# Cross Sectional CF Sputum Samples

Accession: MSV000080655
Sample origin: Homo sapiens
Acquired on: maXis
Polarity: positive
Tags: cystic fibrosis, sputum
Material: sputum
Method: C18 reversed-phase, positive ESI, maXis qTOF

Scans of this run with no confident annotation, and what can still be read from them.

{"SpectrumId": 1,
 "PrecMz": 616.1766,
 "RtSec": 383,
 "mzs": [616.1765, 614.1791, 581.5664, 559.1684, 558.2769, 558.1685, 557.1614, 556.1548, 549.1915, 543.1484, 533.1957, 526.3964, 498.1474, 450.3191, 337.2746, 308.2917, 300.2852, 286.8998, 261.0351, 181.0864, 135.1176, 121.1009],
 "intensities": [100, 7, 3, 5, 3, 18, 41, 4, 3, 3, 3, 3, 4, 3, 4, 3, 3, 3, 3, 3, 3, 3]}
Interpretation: Low-mass fragments fit 135.1176 C10H15+, 121.1009 C9H13+. No confident formula. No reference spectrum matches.

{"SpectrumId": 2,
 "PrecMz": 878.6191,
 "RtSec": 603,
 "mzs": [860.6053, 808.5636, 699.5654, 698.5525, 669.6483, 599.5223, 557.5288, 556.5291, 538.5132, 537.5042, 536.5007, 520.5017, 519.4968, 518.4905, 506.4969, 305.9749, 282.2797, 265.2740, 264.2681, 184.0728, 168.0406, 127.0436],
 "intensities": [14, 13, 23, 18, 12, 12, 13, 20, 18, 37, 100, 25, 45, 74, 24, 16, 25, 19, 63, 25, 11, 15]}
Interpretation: Precursor loses H2O to 860.6053, C6H12O6 to 698.5525. No confident formula. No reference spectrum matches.

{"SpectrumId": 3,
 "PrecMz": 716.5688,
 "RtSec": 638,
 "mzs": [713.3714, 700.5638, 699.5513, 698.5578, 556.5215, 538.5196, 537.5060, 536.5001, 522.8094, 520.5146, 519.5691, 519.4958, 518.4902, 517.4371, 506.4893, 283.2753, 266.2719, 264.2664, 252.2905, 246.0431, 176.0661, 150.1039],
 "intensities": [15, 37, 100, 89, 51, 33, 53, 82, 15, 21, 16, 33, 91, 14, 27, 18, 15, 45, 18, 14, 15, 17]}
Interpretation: Tentative composition C40H78NO9+.

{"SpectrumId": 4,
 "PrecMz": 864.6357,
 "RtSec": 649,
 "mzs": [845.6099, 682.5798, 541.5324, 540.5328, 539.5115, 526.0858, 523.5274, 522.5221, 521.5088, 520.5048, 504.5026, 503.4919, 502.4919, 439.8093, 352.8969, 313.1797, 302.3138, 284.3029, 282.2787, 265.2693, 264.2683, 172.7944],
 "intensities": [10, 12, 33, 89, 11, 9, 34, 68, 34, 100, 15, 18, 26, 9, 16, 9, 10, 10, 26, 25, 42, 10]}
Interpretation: Tentative composition C46H90NO13+. A better scan would help confirm this.

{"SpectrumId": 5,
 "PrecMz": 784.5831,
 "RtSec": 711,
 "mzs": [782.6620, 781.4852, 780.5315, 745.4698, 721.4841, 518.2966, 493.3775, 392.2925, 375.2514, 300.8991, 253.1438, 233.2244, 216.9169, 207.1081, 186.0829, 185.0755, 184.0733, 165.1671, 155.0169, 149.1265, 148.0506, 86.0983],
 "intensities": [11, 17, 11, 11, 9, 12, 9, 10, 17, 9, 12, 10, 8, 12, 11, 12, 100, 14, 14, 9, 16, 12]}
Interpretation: Likely formula C44H82NO8P ([M+H]+, ion C44H83NO8P+). Likely class: Glycerophospholipids.
Fragment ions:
253.1438 = C14H21O4+
375.2514 = C23H35O4+
493.3775 = C30H54O3P+
518.2966 = C26H47O8P+•
